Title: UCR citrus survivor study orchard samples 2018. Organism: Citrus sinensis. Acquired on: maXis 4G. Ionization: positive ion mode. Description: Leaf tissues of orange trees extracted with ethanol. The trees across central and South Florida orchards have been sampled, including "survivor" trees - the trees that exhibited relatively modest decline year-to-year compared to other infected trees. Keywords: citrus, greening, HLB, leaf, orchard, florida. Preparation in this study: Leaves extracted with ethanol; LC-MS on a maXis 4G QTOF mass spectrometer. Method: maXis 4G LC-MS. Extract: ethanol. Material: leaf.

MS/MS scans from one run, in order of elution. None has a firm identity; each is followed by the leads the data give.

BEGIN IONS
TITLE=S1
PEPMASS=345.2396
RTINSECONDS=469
243.172 100 C15H24NaO+
81.031 96 C3H6NaO+
125.057 84 C5H10NaO2+
345.241 47 C20H34NaO3+ precursor
343.221 17
244.177 15
203.179 11 C15H23+
163.147 11
261.183 9 C15H26NaO2+ (loss of C5H8O)
81.071 9
143.068 8 C5H12NaO3+
119.085 8 C9H11+
107.083 6
183.099 6 C8H16NaO3+
147.118 5 C11H15+
95.085 5 C7H11+
133.101 5 C10H13+
126.060 5
121.102 4
135.117 3
245.178 3
108.090 2
184.103 2
82.033 2
204.183 2
96.088 2
109.100 2
END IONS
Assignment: Ion C20H34NaO3+, likely [M+Na]+ of C20H34O3; structure open. Confidence 0.85.
Structure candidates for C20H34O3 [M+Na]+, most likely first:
- CC(C)CC(=O)OC1CC2(C)OC(C)(C)C1CC1C(C)CCC12 11%
- CC1=CCC2(C)CCC(O)(C(C)C)C2C(OC(=O)CC(C)C)C1 5%
- CCC(C)C(=O)OC(C)(C)C12CC3CC(C1)C(C(C)(C)O)(C3)C2 4%
- other 80%

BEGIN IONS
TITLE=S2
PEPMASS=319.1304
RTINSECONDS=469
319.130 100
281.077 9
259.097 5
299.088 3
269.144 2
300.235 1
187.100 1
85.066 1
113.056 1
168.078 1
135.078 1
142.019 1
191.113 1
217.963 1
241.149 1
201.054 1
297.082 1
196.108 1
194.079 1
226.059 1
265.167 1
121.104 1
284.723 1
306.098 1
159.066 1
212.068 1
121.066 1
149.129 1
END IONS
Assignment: Best ion formula, uncertain: C19H20NaO3+. This ion alone may not settle the call.

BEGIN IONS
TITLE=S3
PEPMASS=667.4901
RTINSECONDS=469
345.240 100 C20H34NaO3+
243.172 25 C15H24NaO+
346.243 21
125.057 20 C5H10NaO2+
81.031 11 C3H6NaO+
343.224 11 C20H32NaO3+
244.174 4
347.247 3
183.099 3
203.180 2
344.229 2
END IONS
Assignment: Best ion formula, uncertain: C40H68NaO6+. Confidence 0.57.

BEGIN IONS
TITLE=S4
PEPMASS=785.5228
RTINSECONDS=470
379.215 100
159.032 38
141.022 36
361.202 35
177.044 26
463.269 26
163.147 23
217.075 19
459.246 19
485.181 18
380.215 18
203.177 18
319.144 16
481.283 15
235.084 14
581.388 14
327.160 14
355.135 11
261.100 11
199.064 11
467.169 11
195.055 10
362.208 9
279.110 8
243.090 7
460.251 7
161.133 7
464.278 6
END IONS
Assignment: Low-mass fragments fit 161.133 C12H17+. Formula: undetermined. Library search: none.

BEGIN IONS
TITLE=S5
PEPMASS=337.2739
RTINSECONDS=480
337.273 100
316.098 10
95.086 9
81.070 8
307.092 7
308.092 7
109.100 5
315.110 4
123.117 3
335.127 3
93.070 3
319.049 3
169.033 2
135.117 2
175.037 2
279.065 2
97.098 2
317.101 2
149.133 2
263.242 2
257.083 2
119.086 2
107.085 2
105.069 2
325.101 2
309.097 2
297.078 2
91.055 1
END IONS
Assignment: Composition C21H37O3+; not identified further.

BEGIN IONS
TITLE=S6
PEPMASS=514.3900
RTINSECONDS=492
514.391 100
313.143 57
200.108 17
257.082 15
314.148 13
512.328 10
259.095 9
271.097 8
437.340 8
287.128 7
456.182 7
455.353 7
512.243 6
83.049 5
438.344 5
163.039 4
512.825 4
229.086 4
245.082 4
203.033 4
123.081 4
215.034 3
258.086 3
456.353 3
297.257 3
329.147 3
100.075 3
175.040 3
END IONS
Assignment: Best ion formula, uncertain: C32H52NO4+. A better scan would help confirm this.

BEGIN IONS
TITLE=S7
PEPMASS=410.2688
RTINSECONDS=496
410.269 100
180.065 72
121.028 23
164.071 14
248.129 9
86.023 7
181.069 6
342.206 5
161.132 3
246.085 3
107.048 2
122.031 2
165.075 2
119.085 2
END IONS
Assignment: Ranked ion formulas (unconfirmed): C26H36NO3+ (72% of fragment height). The first would be C26H35NO3 as [M+H]+. Under C26H36NO3+: assigned ions: 342.206 C21H28NO3+, 248.129 C14H18NO3+, 180.065 C9H10NO3+, 164.071 C9H10NO2+, 161.132 C12H17+, 121.028 C7H5O2+, 86.023 C3H4NO2+. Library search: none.

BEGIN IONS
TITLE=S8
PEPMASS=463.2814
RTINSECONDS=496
183.041 100 C5H12O5P+
337.274 96 C21H37O3+
155.010 25 C3H8O5P+
98.984 17 H4O4P+
338.280 15
127.015 15 C2H8O4P+
201.051 12
263.237 9 C18H31O+
445.272 7 C23H42O6P+ (loss of H2O)
95.086 7 C7H11+
184.044 6
109.100 5 C8H13+
81.070 5 C6H9+
119.085 3
339.276 3
97.101 3
93.070 3
107.086 2
446.273 2
END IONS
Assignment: [M+H]+ of C23H43O7P; a weak lead is CCCCCC=CCC=CCCCCCCCC(=O)OCC(O)COP(=O)(O)OCC or something close to it. Confidence 0.52.
Structure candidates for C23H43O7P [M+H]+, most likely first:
- CCCCCC=CCC=CCCCCCCCC(=O)OCC(O)COP(=O)(O)OCC 41%
- CCCCCC=CCC=CCCCCCCCC(=O)OC(CO)COP(=O)(O)OCC (in silico) 5%
- other 54%

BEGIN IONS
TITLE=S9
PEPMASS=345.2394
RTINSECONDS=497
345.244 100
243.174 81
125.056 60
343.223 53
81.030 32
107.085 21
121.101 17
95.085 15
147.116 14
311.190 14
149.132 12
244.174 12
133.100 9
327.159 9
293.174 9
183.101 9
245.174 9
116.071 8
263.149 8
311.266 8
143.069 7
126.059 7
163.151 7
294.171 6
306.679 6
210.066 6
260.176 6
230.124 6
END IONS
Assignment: Low-mass fragments fit 149.132 C11H17+, 121.101 C9H13+, 116.071 C5H10NO2+, 107.085 C8H11+, 95.085 C7H11+. Formula: undetermined. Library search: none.

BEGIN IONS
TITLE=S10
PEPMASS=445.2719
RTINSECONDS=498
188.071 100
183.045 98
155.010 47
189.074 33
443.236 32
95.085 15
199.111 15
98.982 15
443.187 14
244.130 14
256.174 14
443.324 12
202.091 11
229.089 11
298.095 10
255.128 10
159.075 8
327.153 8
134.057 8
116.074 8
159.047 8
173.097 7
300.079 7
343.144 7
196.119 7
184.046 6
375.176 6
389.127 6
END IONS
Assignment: Composition C23H42O6P+; not identified further. This ion alone may not settle the call. Much of the strong signal is not assigned to this ion.

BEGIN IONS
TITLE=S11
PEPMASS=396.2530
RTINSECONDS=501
166.050 100 C8H8NO3+
396.253 57 C25H34NO3+ precursor
121.028 22 C7H5O2+
328.192 20 C20H26NO3+ (loss of C5H8)
234.111 12
150.055 12 C8H8NO2+
167.053 8
313.144 8
161.133 6 C12H17+
206.154 4 C13H20NO+
381.203 4
81.070 4 C6H9+
163.148 4
107.085 3
138.055 2
105.070 2
122.031 2
119.086 2
93.071 2
END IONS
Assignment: Best ion formula, uncertain: C25H34NO3+. Confidence 0.89.

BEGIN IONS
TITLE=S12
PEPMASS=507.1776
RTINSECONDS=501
507.178 100 C30H28NaO6+ precursor
313.143 32 C19H21O4+
265.083 12 C15H14NaO3+
257.081 10 C15H13O4+
314.149 5
271.099 4
281.078 4 C15H14NaO4+
251.065 3
266.087 2
215.071 2 C13H11O3+
229.088 2
259.097 2 C15H15O4+
203.034 2 C11H7O4+
229.053 2
258.084 1
287.128 1 C17H19O4+
205.048 1 C9H10NaO4+
288.086 1
198.129 1
242.054 1
161.131 1
201.056 1
315.152 1
215.036 1
268.168 1
266.158 1
274.072 1
147.044 1
END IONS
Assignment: Ion C30H28NaO6+, likely [M+Na]+ of C30H28O6; structure open. Confidence 0.75.
Structure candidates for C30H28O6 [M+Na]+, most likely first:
- C=C(C)C1C(c2c(OC)ccc3ccc(=O)oc23)C=C(C)CC1c1c(OC)ccc2ccc(=O)oc12 6%
- COc1ccc2ccc(=O)oc2c1C=CC1(C)CCC(C)=CC1c1c(OC)ccc2ccc(=O)oc12 6%
- C=C(C)C1C(c2cc3ccc(=O)oc3cc2OC)C=C(C)CC1c1cc2ccc(=O)oc2cc1OC 5%
- Dibothrioclinin II, Cc1cccc2oc(=O)c3c(c12)OC1(C)CC3C2C(C1)c1c(c3c(C)cccc3oc1=O)OC2(C)C 5%
- Thamnosin, COc1cc2oc(=O)ccc2cc1C=CC1(C)CCC(C)=CC1c1cc2ccc(=O)oc2cc1OC 3%
- other 75%

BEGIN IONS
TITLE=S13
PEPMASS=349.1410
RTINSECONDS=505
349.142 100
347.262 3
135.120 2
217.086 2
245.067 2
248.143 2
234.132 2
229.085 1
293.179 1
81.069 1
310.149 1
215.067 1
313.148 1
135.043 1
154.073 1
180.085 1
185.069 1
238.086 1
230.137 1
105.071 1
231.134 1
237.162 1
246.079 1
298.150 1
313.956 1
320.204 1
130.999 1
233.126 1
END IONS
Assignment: Best ion formula, uncertain: C20H22NaO4+. A better scan would help confirm this.

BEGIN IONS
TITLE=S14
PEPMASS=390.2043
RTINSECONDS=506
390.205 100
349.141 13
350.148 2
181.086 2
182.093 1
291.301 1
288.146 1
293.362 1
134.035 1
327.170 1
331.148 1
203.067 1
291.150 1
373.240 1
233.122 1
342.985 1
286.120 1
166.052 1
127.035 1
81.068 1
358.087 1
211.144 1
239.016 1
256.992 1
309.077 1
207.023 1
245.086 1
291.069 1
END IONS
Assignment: Composition C23H29NNaO3+; not identified further. This ion alone may not settle the call.

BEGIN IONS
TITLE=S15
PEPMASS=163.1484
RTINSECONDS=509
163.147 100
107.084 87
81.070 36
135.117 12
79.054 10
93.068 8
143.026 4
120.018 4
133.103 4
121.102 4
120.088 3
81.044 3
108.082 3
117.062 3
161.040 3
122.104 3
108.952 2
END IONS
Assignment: Composition C12H19+; not identified further. A better scan would help confirm this.

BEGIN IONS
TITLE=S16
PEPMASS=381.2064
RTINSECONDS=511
381.207 100 C24H29O4+ precursor
259.097 77 C15H15O4+
339.161 49 C21H23O4+ (loss of C3H6)
203.035 34 C11H7O4+
135.117 31 C10H15+
313.144 30 C19H21O4+ (loss of C5H8)
273.112 29 C16H17O4+
217.050 25 C12H9O4+
247.097 21 C14H15O4+
107.085 17 C8H11+
325.147 16
297.114 13
287.128 12 C17H19O4+ (loss of C7H10)
175.039 10 C10H7O3+
283.096 9 C17H15O4+ (loss of C7H14)
274.118 9
260.098 9
93.069 9 C7H9+
340.161 8
257.079 8 C15H13O4+
271.096 8 C16H15O4+
215.034 6 C12H7O4+
323.125 6
245.081 6 C14H13O4+
204.038 5
326.148 5
191.034 4 C10H7O4+
227.073 4
END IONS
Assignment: Ion C24H29O4+, likely [M+H]+ of C24H28O4; structure open. Confidence 0.76.
Structure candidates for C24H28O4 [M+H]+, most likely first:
- Kinocoumarin, C=CC(C)(C)C1=Cc2c(c(C(C)(C)C=C)c3oc(=O)ccc3c2O)OC1(C)C 8%
- Clausarin, C=CC(C)(C)c1cc2c(O)c3c(c(C(C)(C)C=C)c2oc1=O)OC(C)(C)C=C3 6%
- other 86%

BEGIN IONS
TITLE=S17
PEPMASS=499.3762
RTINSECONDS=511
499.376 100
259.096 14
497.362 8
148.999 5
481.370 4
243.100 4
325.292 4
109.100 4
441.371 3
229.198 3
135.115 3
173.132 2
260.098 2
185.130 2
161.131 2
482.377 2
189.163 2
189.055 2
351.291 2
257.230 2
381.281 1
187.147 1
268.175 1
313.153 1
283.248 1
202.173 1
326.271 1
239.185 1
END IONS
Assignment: Best ion formula, uncertain: C30H52NaO4+.

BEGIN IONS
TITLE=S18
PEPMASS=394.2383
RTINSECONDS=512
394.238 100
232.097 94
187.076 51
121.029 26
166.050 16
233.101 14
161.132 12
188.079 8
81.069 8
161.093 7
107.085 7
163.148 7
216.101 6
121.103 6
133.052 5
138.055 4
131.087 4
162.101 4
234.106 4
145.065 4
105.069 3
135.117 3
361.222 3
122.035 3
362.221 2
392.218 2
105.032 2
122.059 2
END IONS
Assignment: Low-mass fragments fit 163.148 C12H19+, 161.132 C12H17+, 107.085 C8H11+. Formula: undetermined. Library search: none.

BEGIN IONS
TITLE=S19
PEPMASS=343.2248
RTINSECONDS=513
343.224 100 C20H32NaO3+ precursor
241.158 18 C17H21O+
243.171 15 C15H24NaO+
125.059 10 C7H9O2+
81.033 6 C5H5O+
105.072 5
159.031 4
177.044 4
95.085 3 C7H11+
161.133 3 C12H17+
242.163 3
79.055 3 C6H7+
324.120 3
133.100 3 C10H13+
148.183 2
243.130 2
301.134 2
118.074 2
341.212 2
141.021 2
314.915 2
93.078 2
197.103 2
298.169 2
85.063 2
207.118 2
268.020 2
279.036 2
END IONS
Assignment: Best ion formula, uncertain: C20H32NaO3+. Confidence 0.84.
